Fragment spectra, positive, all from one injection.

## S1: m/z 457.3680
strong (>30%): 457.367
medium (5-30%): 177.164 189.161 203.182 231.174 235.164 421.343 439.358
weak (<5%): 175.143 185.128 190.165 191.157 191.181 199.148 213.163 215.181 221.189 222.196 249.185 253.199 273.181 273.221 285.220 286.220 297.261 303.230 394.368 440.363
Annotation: The ion is C30H49O3+. RT 6.9 min.

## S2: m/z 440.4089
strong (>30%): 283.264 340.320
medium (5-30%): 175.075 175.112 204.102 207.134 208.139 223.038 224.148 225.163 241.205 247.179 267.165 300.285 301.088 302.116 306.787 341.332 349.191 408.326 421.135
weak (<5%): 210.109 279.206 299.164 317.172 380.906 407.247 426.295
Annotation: Ion formula probably C27H54NO3+. (p = 0.81). RT 7.3 min.
Annotated peaks: m/z 340.320 C21H42NO2+ | m/z 175.112 C12H15O+

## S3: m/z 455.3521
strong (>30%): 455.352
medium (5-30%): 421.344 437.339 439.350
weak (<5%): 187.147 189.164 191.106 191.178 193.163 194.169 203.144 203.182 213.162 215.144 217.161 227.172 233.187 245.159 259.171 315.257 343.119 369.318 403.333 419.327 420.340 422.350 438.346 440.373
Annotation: The ion is C30H47O3+. RT 8.1 min.

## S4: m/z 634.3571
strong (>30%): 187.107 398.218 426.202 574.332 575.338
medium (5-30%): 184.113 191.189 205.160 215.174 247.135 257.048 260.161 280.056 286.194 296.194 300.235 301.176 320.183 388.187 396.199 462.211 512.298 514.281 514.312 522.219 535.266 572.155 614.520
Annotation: Ion formula probably C30H48N7O8+. This spectrum alone may not be enough to confirm it. (p = 0.55). RT 7.7 min.
Annotated peaks: m/z 574.332 C28H44N7O6+ | m/z 535.266 C28H35N6O5+ | m/z 426.202 C23H28N3O5+ | m/z 396.199 C16H26N7O5+ | m/z 388.187 C20H26N3O5+ | m/z 320.183 C14H22N7O2+ | m/z 296.194 C10H26N5O5+ | m/z 286.194 C19H26O2+• | m/z 280.056 C11H10N3O6+ | m/z 247.135 C18H17N+• | m/z 187.107 C8H15N2O3+ | m/z 184.113 C13H14N+

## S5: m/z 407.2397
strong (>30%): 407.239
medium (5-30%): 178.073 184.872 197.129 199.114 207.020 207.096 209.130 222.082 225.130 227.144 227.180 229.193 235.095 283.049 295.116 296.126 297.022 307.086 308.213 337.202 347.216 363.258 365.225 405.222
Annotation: Ion formula probably C21H36NaO6+. A better scan would help confirm this. RT 7.2 min.

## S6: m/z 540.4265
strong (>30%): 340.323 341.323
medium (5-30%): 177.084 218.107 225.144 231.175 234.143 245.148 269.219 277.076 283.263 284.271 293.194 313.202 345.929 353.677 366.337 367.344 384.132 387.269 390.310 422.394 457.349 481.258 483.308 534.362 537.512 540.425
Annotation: Ion formula probably C31H58NO6+. A better scan would help confirm this. RT 7.5 min.

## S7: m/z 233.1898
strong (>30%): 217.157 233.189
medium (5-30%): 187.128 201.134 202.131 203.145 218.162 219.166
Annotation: Ion formula probably C16H25O+. A better scan would help confirm this. RT 7.2 min.

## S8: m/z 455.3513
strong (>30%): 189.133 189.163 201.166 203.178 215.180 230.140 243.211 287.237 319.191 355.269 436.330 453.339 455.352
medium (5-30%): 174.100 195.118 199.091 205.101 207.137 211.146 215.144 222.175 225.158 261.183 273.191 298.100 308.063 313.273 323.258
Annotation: The ion is C30H47O3+. Much of the strong signal is not assigned to this ion. RT 7.1 min.

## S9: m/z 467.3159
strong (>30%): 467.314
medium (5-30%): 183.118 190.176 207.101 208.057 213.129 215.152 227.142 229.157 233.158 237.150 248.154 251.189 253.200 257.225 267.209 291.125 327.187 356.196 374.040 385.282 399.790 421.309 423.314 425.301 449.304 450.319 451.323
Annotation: Ion formula probably C30H43O4+. RT 7.0 min.

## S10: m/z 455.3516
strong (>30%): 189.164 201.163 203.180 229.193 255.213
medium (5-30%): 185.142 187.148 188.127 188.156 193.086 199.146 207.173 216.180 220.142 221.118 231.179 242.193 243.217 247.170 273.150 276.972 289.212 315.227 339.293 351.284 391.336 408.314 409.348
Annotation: The ion is C30H47O3+. RT 7.2 min.

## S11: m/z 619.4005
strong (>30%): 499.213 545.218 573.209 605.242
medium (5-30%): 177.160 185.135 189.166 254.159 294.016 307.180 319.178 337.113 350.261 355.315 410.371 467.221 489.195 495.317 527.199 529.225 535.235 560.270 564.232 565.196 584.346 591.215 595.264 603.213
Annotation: Ion formula probably C39H55O6+. A better scan would help confirm this. Much of the strong signal is not assigned to this ion. RT 7.5 min.

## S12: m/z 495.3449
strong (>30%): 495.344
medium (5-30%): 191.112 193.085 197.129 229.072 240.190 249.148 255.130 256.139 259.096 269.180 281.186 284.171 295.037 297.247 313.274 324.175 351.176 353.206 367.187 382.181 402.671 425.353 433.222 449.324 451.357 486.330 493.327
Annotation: Ion formula probably C30H48NaO4+. RT 6.8 min.

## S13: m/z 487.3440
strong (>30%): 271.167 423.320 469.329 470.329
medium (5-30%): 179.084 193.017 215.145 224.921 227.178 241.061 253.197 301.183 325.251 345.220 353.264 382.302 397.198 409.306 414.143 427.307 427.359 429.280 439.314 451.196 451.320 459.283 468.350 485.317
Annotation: The ion is C30H47O5+. A better scan would help confirm this. Much of the strong signal is not assigned to this ion. RT 7.8 min.

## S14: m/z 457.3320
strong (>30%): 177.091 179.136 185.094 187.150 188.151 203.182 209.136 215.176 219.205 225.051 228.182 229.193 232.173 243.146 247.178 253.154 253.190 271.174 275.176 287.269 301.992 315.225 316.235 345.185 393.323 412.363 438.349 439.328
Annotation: Ion formula probably C29H45O4+. A better scan would help confirm this. Much of the strong signal is not assigned to this ion. RT 7.8 min.

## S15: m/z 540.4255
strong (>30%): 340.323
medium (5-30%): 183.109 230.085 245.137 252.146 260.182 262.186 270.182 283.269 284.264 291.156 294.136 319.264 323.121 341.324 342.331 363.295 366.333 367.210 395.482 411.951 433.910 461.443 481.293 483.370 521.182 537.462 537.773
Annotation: Ion formula probably C31H58NO6+. RT 7.6 min.

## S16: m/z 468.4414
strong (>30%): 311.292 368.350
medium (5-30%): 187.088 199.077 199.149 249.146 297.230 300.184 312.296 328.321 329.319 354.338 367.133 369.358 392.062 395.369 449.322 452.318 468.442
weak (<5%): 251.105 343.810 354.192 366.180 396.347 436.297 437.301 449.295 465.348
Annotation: Ion formula probably C29H58NO3+. RT 8.0 min.

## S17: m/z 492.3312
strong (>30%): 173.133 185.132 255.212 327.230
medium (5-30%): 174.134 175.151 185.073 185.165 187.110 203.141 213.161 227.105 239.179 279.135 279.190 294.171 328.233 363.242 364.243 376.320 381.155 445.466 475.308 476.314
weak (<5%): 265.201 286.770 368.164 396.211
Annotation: Ion formula probably C28H46NO6+. (p = 0.78). RT 7.9 min.
Annotated peaks: m/z 376.320 C24H42NO2+ | m/z 327.230 C22H31O2+ | m/z 294.171 C16H24NO4+ | m/z 265.201 C13H29O5+ | m/z 255.212 C19H27+ | m/z 239.179 C18H23+ | m/z 227.105 C15H15O2+ | m/z 185.132 C14H17+ | m/z 173.133 C13H17+
Candidates for C28H42O6 [M+NH4]+, with the chance of each: C=C1CC23CC1CCC2C1(C)CCC(OC(=O)CC)C(C)(COC(C)=O)C1CC3OC(=O)CC: 0.20 | not listed: 0.80

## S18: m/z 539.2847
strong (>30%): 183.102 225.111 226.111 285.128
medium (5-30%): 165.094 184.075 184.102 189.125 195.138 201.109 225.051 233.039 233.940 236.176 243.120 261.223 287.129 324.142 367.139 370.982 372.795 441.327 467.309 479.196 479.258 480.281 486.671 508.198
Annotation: Ion formula probably C28H43O10+. RT 7.1 min.

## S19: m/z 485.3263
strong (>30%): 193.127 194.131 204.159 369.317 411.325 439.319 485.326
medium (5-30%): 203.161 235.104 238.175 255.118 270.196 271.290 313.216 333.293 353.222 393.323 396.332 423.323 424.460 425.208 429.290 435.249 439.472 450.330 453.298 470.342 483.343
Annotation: C30H45O5+; most likely C30H44O5 as [M+H]+. No structure assigned. Much of the strong signal is not assigned to this ion. RT 7.6 min.

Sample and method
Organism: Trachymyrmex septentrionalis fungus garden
MS platform: maXis
Method: C18 reversed phase, ESI, maXis Q-TOF
Extract: dichloromethane/methanol
Material: fungus garden
Project: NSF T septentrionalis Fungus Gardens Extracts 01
